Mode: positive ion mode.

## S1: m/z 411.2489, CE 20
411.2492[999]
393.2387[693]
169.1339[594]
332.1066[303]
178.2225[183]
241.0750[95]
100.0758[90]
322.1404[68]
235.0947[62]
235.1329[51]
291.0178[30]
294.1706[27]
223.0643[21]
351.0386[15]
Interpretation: Ion formula probably C21H35N2O6+. Estimated probability 0.63.
Peak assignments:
- 100.0758 C5H10NO+
- 169.1339 C9H17N2O+
- 235.1329 C14H19O3+
- 393.2387 C21H33N2O5+
- 411.2492 C21H35N2O6+ precursor

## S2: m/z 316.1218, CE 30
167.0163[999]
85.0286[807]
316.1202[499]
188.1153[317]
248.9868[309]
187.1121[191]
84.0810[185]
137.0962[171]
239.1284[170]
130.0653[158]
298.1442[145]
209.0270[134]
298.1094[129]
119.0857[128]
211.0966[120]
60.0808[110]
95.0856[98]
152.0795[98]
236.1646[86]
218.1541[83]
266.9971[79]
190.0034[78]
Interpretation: Ion formula probably C14H22NO5S+. This scan alone may not settle the call. Estimated probability 0.89.
Peak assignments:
- 60.0808 C3H10N+
- 84.0810 C5H10N+
- 85.0286 C4H5O2+
- 95.0856 C7H11+
- 119.0857 C9H11+
- 130.0653 C9H8N+
- 137.0962 C9H13O+
- 167.0163 C8H7O2S+
- 187.1121 C13H15O+
- 211.0966 C11H15O4+
- 218.1541 C14H20NO+
- 236.1646 C14H22NO2+
- 239.1284 C13H19O4+
- 316.1202 C14H22NO5S+ precursor

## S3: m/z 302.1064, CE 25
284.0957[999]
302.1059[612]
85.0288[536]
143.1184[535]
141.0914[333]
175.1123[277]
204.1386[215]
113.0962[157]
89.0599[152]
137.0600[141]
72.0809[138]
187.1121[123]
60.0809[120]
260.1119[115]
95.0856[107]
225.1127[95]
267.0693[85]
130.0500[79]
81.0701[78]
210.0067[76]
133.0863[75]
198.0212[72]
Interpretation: Likely formula C13H19NO5S ([M+H]+, ion C13H20NO5S+). This scan alone may not settle the call. Estimated probability 0.72.
Peak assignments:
- 60.0809 C3H10N+
- 72.0809 C4H10N+
- 81.0701 C6H9+
- 85.0288 C4H5O2+
- 89.0599 C4H9O2+
- 95.0856 C7H11+
- 113.0962 C7H13O+
- 130.0500 C5H8NO3+
- 133.0863 C6H13O3+
- 137.0600 C8H9O2+
- 141.0914 C8H13O2+
- 175.1123 C12H15O+
- 204.1386 C13H18NO+
- 225.1127 C12H17O4+
- 267.0693 C13H15O4S+
- 284.0957 C13H18NO4S+
- 302.1059 C13H20NO5S+ precursor

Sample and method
Study organism: Homo sapiens
Title: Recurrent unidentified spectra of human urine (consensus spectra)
